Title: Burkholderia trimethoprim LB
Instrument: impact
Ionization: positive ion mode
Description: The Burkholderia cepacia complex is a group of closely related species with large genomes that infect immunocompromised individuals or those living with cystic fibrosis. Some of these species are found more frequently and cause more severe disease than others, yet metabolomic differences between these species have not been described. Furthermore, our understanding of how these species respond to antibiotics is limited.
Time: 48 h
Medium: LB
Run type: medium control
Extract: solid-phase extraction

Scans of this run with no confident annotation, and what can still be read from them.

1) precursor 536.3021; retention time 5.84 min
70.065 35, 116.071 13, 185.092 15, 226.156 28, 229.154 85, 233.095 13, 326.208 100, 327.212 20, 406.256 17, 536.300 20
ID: By mass alone: 116.071 C5H10NO2+, 70.065 C4H8N+. Commonly read as 70.065 (proline immonium), though other structures fit. No confident formula. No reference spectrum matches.

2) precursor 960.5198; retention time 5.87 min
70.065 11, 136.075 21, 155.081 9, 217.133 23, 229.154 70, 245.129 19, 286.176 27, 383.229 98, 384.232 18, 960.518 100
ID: C49H70N9O11+; most likely C49H69N9O11 as [M+H]+. No structure assigned.
Peaks:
- 960.518: C49H70N9O11+ (precursor)
- 245.129: C14H17N2O2+
- 229.154: C11H21N2O3+
- 217.133: C13H17N2O+
- 155.081: C7H11N2O2+
- 136.075: C8H10NO+
- 70.065: C4H8N+

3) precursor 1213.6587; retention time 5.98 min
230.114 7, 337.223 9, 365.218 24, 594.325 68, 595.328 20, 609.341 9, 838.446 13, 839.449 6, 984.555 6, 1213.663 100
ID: Tentative composition C61H89N12O14+.

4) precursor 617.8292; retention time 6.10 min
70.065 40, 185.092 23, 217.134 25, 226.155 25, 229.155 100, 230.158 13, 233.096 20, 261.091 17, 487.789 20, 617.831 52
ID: By mass alone: 70.065 C4H8N+. Commonly read as 70.065 (proline immonium), though other structures fit. No confident formula. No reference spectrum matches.

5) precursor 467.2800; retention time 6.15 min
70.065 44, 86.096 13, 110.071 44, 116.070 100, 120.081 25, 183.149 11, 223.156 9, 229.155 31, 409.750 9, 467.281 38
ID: By mass alone: 116.070 C5H10NO2+, 110.071 C5H8N3+, 86.096 C5H12N+, 70.065 C4H8N+. Commonly read as 110.071 (histidine immonium), 70.065 (proline immonium), though other structures fit. No confident formula. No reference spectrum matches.

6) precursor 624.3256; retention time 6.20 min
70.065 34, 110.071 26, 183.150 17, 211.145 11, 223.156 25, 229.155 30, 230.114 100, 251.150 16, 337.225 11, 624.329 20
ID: By mass alone: 70.065 C4H8N+. Commonly read as 70.065 (proline immonium), though other structures fit. No confident formula. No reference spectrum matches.

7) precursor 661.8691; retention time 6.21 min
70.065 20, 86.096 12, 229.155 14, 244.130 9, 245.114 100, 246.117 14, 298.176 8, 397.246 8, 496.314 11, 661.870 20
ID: By mass alone: 86.096 C5H12N+, 70.065 C4H8N+. Commonly read as 70.065 (proline immonium), though other structures fit. No confident formula. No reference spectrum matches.

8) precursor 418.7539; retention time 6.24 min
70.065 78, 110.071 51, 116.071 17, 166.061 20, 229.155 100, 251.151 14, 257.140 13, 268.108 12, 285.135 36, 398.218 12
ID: By mass alone: 116.071 C5H10NO2+, 110.071 C5H8N3+, 70.065 C4H8N+. Commonly read as 110.071 (histidine immonium), 70.065 (proline immonium), though other structures fit. No confident formula. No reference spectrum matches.

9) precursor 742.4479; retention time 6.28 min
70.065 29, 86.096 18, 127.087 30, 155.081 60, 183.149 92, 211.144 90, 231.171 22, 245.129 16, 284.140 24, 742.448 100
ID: Tentatively CCC(C)C(NC(=O)C(NC(=O)C1CCCN1C(=O)C(Cc1ccccc1)NC(=O)C1CCCN1C(=O)CN)C(C)CC)C(=O)NC(C(=O)O)C(C)C or a related isomer (C38H59N7O8, [M+H]+).
Chance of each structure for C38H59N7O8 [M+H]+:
- CCC(C)C(NC(=O)C(NC(=O)C1CCCN1C(=O)C(Cc1ccccc1)NC(=O)C1CCCN1C(=O)CN)C(C)CC)C(=O)NC(C(=O)O)C(C)C 0.36
- CCC(C)C(NC(=O)C1CCCN1C(=O)C(Cc1ccccc1)NC(=O)C1CCCN1C(=O)CN)C(=O)NC(CC(C)C)C(=O)NC(C(=O)O)C(C)C 0.12
- not listed 0.52
Peaks:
- 742.448: C38H60N7O8+ (precursor)
- 284.140: C16H18N3O2+
- 245.129: C14H17N2O2+
- 231.171: C11H23N2O3+
- 211.144: C11H19N2O2+
- 155.081: C7H11N2O2+
- 127.087: C6H11N2O+
- 86.096: C5H12N+
- 70.065: C4H8N+

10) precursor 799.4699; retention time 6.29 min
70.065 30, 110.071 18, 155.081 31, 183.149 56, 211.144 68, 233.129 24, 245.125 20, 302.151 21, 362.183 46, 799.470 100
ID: Tentative composition C40H63N8O9+.
Peaks:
- 799.470: C40H63N8O9+ (precursor)
- 233.129: C13H17N2O2+
- 211.144: C11H19N2O2+
- 155.081: C7H11N2O2+
- 110.071: C5H8N3+
- 70.065: C4H8N+

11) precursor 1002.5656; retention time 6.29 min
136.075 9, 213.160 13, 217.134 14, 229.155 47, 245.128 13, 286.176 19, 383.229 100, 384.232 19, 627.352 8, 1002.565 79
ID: Tentative composition C52H76N9O11+.
Peaks:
- 1002.565: C52H76N9O11+ (precursor)
- 245.128: C14H17N2O2+
- 229.155: C11H21N2O3+
- 217.134: C13H17N2O+
- 213.160: C11H21N2O2+
- 136.075: C8H10NO+

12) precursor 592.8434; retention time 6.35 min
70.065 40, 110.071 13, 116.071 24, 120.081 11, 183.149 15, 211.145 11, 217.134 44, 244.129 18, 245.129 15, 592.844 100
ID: By mass alone: 116.071 C5H10NO2+, 110.071 C5H8N3+, 70.065 C4H8N+. Commonly read as 110.071 (histidine immonium), 70.065 (proline immonium), though other structures fit. No confident formula. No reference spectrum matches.

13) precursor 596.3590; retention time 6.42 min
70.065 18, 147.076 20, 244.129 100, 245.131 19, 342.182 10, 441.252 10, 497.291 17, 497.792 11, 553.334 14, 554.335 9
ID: By mass alone: 147.076 C5H11N2O3+, 70.065 C4H8N+. Commonly read as 70.065 (proline immonium), though other structures fit. No confident formula. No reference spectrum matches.

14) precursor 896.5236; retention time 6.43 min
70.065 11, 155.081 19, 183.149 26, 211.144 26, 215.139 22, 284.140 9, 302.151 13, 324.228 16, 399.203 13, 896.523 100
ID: By mass alone: 155.081 C7H11N2O2+, 70.065 C4H8N+. Commonly read as 70.065 (proline immonium), though other structures fit. No confident formula. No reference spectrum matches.

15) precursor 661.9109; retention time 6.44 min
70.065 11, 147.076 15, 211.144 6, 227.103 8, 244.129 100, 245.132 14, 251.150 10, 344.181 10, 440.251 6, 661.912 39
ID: By mass alone: 147.076 C5H11N2O3+, 70.065 C4H8N+. No confident formula. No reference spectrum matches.
